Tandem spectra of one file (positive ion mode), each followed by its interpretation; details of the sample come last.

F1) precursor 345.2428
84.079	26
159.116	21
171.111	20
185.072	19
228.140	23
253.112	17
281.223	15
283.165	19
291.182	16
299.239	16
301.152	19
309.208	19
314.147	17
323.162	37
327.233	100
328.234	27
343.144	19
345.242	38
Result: Fragments with one fitting formula: 159.116 C12H15+. No formula scored well. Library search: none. It comes off at 269 s.

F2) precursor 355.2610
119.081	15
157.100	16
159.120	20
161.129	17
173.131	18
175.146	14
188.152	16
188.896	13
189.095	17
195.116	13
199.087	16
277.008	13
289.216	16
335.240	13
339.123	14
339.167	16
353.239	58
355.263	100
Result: The ion is C24H35O2+. This scan alone may not settle the call. Some main peaks are unassigned, so the spectrum may be mixed. It comes off at 270 s.

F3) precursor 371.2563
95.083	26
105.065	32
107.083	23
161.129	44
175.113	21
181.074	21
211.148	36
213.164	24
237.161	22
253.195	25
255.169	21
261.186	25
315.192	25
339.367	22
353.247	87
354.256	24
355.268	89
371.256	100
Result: Precursor loses C4H8 to 315.192. No formula scored well. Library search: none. It comes off at 271 s.

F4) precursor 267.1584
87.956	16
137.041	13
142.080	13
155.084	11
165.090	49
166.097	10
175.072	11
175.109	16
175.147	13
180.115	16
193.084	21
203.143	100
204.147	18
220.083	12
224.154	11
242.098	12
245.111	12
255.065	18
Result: C15H23O4+; most likely C15H22O4 as [M+H]+. No structure assigned. It comes off at 273 s.
Ranked candidates for C15H22O4 [M+H]+: Artemin, C=C1CCC(O)C2(C)CCC3C(C)C(=O)OC3C12O (0.19); CC1C(=O)OC2C1CCC(C)C1(O)CCC(=O)C21C (0.04); C=C1CC(O)C2C(C)C(=O)OC2C2C1CC(O)C2C (0.04); something else (0.73)
Peaks: 155.084 C12H11+ loss of C3H12O4; 165.090 C10H13O2+ loss of C5H10O2; 175.147 C13H19+ loss of C2H4O4; 193.084 C11H13O3+ loss of C4H10O; 203.143 C14H19O+ loss of CH2O2 + H2O

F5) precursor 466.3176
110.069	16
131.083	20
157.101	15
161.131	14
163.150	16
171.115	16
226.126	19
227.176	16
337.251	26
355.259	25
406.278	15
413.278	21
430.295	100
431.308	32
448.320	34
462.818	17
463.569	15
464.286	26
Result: The ion is C26H44NO6+. This scan alone may not settle the call. It comes off at 275 s.

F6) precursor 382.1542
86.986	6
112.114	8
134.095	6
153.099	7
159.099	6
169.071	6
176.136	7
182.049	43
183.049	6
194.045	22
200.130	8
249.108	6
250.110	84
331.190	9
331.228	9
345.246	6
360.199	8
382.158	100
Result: Precursor loses C5H8O4 to 250.110. Fragments with one fitting formula: 134.095 C9H12N+. No formula scored well. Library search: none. It comes off at 279 s.

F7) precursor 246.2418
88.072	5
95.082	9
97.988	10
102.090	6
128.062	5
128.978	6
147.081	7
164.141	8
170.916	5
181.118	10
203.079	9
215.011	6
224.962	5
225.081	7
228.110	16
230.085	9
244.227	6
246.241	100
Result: Tentative composition C14H32NO2+. This scan alone may not settle the call. It comes off at 281 s.

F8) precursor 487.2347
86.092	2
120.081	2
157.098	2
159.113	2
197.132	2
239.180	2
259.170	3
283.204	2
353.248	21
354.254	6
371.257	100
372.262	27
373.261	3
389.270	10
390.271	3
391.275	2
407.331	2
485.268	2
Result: Tentative composition C24H39O8S+. This scan alone may not settle the call. Some main peaks are unassigned, so the spectrum may be mixed. It comes off at 282 s.

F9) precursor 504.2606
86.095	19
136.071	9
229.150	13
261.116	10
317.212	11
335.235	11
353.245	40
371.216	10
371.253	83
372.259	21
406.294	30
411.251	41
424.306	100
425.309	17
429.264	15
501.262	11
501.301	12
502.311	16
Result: Tentative composition C24H42NO8S+. This scan alone may not settle the call. It comes off at 283 s.

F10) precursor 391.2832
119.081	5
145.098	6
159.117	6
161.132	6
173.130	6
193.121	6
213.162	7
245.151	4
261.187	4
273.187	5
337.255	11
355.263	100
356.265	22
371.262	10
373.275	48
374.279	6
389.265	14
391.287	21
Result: The ion is C24H39O4+. Likely class: Steroids and steroid derivatives. This scan alone may not settle the call. It comes off at 287 s.
Peaks: 159.117 C12H15+; 161.132 C12H17+; 193.121 C12H17O2+ loss of C12H22O2; 213.162 C16H21+ loss of C8H18O4; 355.263 C24H35O2+ loss of 2 H2O

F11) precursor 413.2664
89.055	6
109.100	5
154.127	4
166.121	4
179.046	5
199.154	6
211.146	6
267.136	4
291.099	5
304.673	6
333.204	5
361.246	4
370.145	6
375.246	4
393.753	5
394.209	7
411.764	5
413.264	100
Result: Tentative composition C24H38NaO4+. This scan alone may not settle the call. It comes off at 290 s.

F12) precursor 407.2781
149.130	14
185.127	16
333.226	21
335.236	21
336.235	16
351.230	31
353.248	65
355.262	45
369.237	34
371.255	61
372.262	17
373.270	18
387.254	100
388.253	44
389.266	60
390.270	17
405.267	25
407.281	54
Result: Precursor loses H2O to 389.266, 2 H2O to 371.255. No formula scored well. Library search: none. It comes off at 290 s.

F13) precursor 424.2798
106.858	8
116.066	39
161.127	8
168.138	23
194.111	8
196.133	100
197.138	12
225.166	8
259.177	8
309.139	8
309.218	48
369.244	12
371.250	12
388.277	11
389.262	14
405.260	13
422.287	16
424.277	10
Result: C22H38N3O5+; most likely C22H37N3O5 as [M+H]+. No structure assigned. Likely class: Carboxylic acids and derivatives. It comes off at 291 s.
Peaks: 196.133 C11H18NO2+; 309.218 C20H27N3+•; 371.250 C19H35N2O5+ loss of C3H3N; 405.260 C22H35N3O4+•; 424.277 C22H38N3O5+ (precursor)

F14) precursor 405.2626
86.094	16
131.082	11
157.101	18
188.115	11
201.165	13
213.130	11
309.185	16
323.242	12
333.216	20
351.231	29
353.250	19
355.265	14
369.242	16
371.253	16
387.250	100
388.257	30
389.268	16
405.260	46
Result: C24H37O5+; most likely C24H36O5 as [M+H]+. No structure assigned. Likely class: Steroids and steroid derivatives. It comes off at 292 s.
Ranked candidates for C24H36O5 [M+H]+: 2beta,3beta-Dihydroxy-6-oxo-5alpha-chol-7-en-24-oic acid, CC(CCC(=O)O)C1CCC2C3=CC(=O)C4CC(O)C(O)CC4(C)C3CCC21C (0.14); 3alpha,12alpha-Dihydroxy-6-oxo-5beta-chol-7-en-24-oic Acid, CC(CCC(=O)O)C1CCC2C3=CC(=O)C4CC(O)CCC4(C)C3CC(O)C21C (0.10); 3alpha-Hydroxy-1,7-dioxo-5beta-cholan-24-oic Acid, CC(CCC(=O)O)C1CCC2C3C(=O)CC4CC(O)CC(=O)C4(C)C3CCC12C (0.05); something else (0.71)
Peaks: 157.101 C12H13+; 309.185 C21H25O2+ loss of C3H12O3; 351.231 C24H31O2+ loss of 3 H2O; 369.242 C24H33O3+ loss of 2 H2O; 387.250 C24H35O4+ loss of H2O; 388.257 C24H36O4+•

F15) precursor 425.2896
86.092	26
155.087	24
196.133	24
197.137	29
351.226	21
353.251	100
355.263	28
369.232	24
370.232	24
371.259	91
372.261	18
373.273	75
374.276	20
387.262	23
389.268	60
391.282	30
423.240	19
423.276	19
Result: The ion is C24H41O6+. Some main peaks are unassigned, so the spectrum may be mixed. It comes off at 296 s.

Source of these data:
Species: Mus musculus
Instrument: maXis
Sample metadata: time: 11 months; method: reverse phase C18, ESI positive, maXis Impact HD; strain: C57Bl/6; antibiotics: none; material: feces; treatment: high-fat diet; health: NASH, HCC, no IgA; extract: ethanol-water (9:1); genotype: Iga knockout
Project: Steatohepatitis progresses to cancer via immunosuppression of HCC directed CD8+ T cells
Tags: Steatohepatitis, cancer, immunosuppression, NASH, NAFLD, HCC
